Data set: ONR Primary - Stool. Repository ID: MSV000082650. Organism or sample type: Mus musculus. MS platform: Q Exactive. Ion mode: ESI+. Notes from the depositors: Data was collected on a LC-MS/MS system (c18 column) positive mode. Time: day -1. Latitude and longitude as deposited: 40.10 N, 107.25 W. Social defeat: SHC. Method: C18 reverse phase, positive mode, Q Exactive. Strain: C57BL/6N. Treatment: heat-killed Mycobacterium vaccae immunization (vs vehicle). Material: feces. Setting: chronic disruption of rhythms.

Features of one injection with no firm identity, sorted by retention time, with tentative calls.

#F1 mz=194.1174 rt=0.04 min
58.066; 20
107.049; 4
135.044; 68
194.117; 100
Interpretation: Tentatively (4-carboxyphenyl)methyl-trimethylazanium, C[N+](C)(C)Cc1ccc(C(=O)O)cc1 (C11H16NO2, [M]+).
Peak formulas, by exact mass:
- m/z 58.066 C3H8N+
- m/z 107.049 C7H7O+
- m/z 135.044 C8H7O2+
- m/z 194.117 precursor
Structure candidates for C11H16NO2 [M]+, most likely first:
- (4-carboxyphenyl)methyl-trimethylazanium, C[N+](C)(C)Cc1ccc(C(=O)O)cc1 (0.58)
- (3-carboxyphenyl)methyl-trimethylazanium, C[N+](C)(C)Cc1cccc(C(=O)O)c1 (0.06)
- other (0.36)

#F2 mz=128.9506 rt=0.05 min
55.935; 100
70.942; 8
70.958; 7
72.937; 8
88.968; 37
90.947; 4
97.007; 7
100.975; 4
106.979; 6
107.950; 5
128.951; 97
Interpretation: Likely inorganic or metal-containing ion.

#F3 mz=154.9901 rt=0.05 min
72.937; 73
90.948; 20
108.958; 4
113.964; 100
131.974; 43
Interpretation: Likely inorganic or metal-containing ion.

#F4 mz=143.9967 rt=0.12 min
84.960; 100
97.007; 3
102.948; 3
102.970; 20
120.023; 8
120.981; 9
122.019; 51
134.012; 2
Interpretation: Likely inorganic or metal-containing ion. A better scan would help confirm this.

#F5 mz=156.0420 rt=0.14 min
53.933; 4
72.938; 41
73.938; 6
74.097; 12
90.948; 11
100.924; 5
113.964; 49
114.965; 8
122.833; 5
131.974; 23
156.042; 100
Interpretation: Likely inorganic or metal-containing ion. A better scan would help confirm this.

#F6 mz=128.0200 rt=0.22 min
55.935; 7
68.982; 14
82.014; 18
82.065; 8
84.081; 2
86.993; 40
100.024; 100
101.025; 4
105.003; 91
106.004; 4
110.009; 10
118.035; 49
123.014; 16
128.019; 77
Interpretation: Likely magnesium adduct ion: MgC3H6NO3+.

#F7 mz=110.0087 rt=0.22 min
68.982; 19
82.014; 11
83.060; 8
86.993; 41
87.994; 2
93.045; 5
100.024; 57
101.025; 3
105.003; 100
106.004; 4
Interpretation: Likely magnesium adduct ion: MgC3H4NO2+.

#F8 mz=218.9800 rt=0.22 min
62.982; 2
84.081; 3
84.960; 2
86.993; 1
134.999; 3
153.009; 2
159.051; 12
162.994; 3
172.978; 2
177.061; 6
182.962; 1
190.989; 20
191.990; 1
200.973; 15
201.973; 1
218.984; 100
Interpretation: Likely inorganic or metal-containing ion. A better scan would help confirm this.

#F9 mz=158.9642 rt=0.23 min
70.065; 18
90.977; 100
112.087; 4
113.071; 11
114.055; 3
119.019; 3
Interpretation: Unknown.

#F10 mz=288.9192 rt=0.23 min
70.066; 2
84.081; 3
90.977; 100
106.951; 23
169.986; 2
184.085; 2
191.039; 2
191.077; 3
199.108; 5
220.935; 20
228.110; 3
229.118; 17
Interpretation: Likely inorganic or metal-containing ion.

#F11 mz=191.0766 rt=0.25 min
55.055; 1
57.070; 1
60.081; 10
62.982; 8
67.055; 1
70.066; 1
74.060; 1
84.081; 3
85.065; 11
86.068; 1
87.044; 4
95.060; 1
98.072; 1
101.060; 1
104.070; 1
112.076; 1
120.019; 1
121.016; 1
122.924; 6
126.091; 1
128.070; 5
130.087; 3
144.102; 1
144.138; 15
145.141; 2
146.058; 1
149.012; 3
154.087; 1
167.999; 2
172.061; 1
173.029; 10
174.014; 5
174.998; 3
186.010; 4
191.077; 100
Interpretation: Not annotated.

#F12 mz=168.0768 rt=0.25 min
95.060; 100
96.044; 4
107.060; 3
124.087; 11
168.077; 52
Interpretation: Likely Spinacine, O=C(O)C1Cc2[nH]cnc2CN1 (C7H9N3O2, [M+H]+).
Peak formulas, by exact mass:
- m/z 95.060 C5H7N2+
- m/z 96.044 C5H6NO+
- m/z 124.087 C6H10N3+
- m/z 168.077 precursor
Structure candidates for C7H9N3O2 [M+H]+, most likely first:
- Spinacine, O=C(O)C1Cc2[nH]cnc2CN1 (0.86)
- other (0.14)

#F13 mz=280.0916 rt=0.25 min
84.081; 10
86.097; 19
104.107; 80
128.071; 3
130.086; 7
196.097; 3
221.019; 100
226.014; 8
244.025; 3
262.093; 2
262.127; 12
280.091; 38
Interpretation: Likely Glycero-3-phosphocholine, C[N+](C)(C)CCOP(=O)([O-])OCC(O)CO (C8H20NO6P, [M+Na]+). Likely class: Glycerophospholipids.
Peak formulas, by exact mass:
- m/z 84.081 C5H10N+
- m/z 86.097 C5H12N+
- m/z 104.107 C5H14NO+ choline
- m/z 130.086 C6H12NO2+
- m/z 221.019 C5H11NaO6P+ (piece *CCOP(=O)([O-])OCC(O)CO)
- m/z 280.091 precursor
Structure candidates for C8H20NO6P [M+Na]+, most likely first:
- Glycero-3-phosphocholine, C[N+](C)(C)CCOP(=O)([O-])OCC(O)CO (0.83)
- other (0.17)

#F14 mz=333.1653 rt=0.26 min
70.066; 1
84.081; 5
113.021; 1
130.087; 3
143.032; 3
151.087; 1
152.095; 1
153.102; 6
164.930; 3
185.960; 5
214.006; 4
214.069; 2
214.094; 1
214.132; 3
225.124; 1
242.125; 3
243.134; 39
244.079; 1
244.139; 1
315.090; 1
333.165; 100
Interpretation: Best ion formula, uncertain: C14H25N2O7+. A better scan would help confirm this.
Peak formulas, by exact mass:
- m/z 84.081 C5H10N+
- m/z 130.087 C6H12NO2+
- m/z 153.102 C8H13N2O+
- m/z 243.134 C11H19N2O4+
- m/z 333.165 precursor

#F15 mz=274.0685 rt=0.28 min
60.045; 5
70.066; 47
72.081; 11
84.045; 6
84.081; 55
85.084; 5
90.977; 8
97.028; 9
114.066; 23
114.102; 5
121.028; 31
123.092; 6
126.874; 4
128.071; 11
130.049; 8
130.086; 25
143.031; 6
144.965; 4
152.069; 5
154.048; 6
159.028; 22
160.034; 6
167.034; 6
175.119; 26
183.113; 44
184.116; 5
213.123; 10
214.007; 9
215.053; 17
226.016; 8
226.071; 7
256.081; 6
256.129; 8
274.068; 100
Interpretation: Best ion formula, uncertain: C12H13NNaO5+. This ion alone may not settle the call.
Peak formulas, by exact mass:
- m/z 60.045 C2H6NO+
- m/z 70.066 C4H8N+
- m/z 72.081 C4H10N+
- m/z 84.045 C4H6NO+
- m/z 84.081 C5H10N+
- m/z 97.028 C5H5O2+
- m/z 121.028 C7H5O2+
- m/z 128.071 C6H10NO2+
- m/z 130.049 C5H8NO3+
- m/z 143.031 C4H8NaO4+
- m/z 154.048 C5H9NNaO3+
- m/z 159.028 C6H7O5+
- m/z 167.034 C8H7O4+
- m/z 226.071 C10H12NO5+
- m/z 274.068 precursor

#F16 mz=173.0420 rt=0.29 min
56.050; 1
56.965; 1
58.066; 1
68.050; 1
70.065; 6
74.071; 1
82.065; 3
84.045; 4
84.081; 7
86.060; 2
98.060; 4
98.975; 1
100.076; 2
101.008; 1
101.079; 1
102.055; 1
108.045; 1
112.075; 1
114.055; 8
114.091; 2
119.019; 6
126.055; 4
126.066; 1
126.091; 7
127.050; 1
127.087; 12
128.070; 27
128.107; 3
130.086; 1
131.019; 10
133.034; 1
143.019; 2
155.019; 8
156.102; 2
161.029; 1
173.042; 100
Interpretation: No confident match or formula.
